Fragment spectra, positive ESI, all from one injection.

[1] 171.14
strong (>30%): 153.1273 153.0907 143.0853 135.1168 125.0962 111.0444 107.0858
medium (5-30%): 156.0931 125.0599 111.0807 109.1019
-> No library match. No confident formula. By mass alone: 125.0962 C8H13O+, 111.0807 C7H11O+, 109.1019 C8H13+. tR 6 s.

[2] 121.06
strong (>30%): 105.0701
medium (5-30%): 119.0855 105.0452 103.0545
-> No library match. No confident formula. tR 8 s.

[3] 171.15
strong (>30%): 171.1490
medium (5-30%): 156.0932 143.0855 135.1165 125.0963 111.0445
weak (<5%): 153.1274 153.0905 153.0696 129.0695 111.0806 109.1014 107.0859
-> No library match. No confident formula. By mass alone: 125.0963 C8H13O+, 111.0806 C7H11O+, 109.1014 C8H13+. tR 9 s.

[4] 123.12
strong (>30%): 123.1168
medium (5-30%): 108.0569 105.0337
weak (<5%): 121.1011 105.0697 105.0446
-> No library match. No confident formula. tR 9 s.

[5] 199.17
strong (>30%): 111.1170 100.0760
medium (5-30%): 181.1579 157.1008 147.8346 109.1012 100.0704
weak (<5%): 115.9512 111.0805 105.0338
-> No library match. No confident formula. By mass alone: 111.1170 C8H15+, 109.1012 C8H13+. tR 11 s.

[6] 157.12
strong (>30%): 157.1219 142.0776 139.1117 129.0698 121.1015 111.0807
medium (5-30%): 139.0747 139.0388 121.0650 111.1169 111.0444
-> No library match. No confident formula. By mass alone: 111.0807 C7H11O+. tR 13 s.

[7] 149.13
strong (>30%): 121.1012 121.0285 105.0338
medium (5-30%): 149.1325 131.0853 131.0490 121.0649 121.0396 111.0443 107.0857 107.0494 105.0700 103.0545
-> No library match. No confident formula. tR 18 s.

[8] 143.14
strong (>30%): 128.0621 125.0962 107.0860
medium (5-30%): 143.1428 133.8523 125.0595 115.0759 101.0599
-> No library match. No confident formula. tR 18 s.

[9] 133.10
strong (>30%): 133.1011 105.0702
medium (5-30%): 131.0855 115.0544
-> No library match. No confident formula. By mass alone: 131.0855 C10H11+, 105.0702 C8H9+. tR 24 s.

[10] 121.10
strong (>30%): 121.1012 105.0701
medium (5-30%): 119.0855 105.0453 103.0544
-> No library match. No confident formula. By mass alone: 119.0855 C9H11+, 105.0701 C8H9+. tR 26 s.

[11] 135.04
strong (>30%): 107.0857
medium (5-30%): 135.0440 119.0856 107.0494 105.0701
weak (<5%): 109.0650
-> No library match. No confident formula. tR 28 s.

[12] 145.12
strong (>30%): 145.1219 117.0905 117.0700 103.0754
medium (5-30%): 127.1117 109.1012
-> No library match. No confident formula. tR 29 s.

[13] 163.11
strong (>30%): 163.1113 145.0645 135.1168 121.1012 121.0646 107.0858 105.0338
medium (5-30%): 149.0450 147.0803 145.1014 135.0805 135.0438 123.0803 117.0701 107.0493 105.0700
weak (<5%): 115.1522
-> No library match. No confident formula. By mass alone: 135.1168 C10H15+, 117.0701 C9H9+, 107.0858 C8H11+. tR 30 s.

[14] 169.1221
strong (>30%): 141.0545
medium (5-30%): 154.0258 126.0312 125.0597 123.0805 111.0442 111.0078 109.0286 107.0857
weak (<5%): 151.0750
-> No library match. No confident formula. By mass alone: 123.0805 C8H11O+, 111.0442 C6H7O2+, 107.0857 C8H11+. tR 33 s.

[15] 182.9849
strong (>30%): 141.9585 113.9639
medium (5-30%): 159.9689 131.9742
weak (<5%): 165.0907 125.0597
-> Likely inorganic or metal-containing ion. tR 33 s.

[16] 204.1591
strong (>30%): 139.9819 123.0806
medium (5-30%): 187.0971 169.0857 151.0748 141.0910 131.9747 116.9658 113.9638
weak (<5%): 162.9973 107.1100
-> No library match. No confident formula. tR 33 s.

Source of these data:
MS platform: qExactive
Run type: blank
Method: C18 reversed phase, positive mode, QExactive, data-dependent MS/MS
Study: Fermentation Festival Samples GNPS
Keywords: Fermentation
MassIVE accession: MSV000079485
